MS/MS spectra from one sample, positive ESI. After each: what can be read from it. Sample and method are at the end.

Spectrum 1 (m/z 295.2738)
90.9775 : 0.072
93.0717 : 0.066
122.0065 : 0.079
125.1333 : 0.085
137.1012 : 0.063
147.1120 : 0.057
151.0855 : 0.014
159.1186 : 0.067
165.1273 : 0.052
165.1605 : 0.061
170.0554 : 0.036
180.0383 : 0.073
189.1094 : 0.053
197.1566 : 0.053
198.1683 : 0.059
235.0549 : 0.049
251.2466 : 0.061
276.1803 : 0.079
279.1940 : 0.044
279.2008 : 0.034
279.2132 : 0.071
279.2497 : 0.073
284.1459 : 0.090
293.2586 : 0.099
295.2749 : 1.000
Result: By mass alone: 125.1333 C9H17+. tR 5.0 min.

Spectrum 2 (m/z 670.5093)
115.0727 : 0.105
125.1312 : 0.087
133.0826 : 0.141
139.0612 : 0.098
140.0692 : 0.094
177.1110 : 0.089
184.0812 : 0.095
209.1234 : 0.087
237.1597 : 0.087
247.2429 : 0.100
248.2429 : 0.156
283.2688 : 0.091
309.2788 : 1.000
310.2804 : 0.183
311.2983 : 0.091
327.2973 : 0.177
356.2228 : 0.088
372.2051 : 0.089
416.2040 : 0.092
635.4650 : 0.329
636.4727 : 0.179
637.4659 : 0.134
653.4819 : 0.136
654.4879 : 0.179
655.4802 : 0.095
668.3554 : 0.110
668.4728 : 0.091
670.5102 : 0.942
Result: Losses from the precursor: NH3 to 653.4819. By mass alone: 125.1312 C9H17+. tR 6.7 min.

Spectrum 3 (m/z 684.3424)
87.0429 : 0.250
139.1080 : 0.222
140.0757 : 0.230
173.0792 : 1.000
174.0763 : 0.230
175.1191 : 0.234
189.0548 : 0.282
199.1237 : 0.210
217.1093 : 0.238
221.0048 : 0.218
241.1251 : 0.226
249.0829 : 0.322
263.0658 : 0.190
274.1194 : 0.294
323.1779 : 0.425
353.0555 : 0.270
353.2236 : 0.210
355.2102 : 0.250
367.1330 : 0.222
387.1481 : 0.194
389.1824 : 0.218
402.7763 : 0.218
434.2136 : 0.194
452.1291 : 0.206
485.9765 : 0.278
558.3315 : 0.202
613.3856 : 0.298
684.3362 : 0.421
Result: By mass alone: 87.0429 C4H7O2+. tR 4.3 min.

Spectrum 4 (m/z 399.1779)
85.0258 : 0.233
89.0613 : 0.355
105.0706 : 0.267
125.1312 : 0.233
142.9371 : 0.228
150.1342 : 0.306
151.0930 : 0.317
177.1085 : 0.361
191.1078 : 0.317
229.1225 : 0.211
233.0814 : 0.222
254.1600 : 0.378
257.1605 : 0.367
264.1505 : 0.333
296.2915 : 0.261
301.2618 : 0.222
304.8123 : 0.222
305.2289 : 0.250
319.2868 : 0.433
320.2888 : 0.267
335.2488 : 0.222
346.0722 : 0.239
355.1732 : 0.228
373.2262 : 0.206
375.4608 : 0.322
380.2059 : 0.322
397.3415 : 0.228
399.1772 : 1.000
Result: By mass alone: 125.1312 C9H17+, 105.0706 C8H9+. tR 6.2 min.

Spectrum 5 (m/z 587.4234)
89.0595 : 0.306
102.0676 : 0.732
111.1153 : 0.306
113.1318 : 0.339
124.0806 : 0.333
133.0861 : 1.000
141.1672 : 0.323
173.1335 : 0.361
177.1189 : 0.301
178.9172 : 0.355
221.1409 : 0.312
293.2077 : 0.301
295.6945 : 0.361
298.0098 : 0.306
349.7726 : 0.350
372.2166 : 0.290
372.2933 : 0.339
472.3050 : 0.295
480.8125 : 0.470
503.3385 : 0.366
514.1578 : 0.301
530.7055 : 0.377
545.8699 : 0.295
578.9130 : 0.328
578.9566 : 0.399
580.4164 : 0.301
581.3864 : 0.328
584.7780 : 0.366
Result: By mass alone: 113.1318 C8H17+, 111.1153 C8H15+, 89.0595 C4H9O2+. Possible markers: 89.0595 (polyethylene glycol unit). tR 7.3 min.

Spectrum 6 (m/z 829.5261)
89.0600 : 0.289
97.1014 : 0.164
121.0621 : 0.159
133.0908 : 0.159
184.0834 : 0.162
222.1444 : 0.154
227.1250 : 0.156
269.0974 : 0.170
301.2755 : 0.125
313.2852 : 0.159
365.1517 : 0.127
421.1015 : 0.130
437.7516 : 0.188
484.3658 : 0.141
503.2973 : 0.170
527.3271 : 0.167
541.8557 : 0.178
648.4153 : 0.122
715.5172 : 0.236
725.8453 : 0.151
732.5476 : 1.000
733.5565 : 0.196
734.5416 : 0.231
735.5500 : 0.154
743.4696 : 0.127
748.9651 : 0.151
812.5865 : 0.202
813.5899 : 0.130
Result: By mass alone: 97.1014 C7H13+, 89.0600 C4H9O2+. Possible markers: 89.0600 (polyethylene glycol unit). tR 6.6 min.

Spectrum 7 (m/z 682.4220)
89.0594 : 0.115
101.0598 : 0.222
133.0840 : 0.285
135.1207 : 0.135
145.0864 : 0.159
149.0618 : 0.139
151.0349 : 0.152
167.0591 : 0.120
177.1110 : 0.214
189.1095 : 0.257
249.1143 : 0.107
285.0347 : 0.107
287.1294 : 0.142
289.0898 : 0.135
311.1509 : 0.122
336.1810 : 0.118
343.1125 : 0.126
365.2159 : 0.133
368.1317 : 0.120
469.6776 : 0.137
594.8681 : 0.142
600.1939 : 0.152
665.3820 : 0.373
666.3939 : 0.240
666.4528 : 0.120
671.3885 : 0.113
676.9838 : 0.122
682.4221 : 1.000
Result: Tentative composition C29H64NO16+. The call may need more than this one scan. tR 3.0 min.

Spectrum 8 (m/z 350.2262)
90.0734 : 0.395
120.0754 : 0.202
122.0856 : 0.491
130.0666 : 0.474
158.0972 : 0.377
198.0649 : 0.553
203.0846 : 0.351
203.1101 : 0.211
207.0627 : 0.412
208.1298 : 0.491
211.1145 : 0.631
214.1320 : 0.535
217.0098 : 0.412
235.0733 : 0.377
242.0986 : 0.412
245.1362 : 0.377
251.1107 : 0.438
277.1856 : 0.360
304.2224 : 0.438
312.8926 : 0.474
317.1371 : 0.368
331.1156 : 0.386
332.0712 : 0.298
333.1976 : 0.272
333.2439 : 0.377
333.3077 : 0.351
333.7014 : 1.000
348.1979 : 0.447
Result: Losses from the precursor: NH3 to 333.1976, CH2O2 to 304.2224. By mass alone: 158.0972 C11H12N+. tR 3.0 min.

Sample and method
Organism or sample type: Homo sapiens
Mass spectrometer: maXis
Material: skin swab, Arm
Method: C18 positive ESI, maXis Q-TOF
Time: week 9
Clinical group: healthy
Treatment: personal products resumed
Study: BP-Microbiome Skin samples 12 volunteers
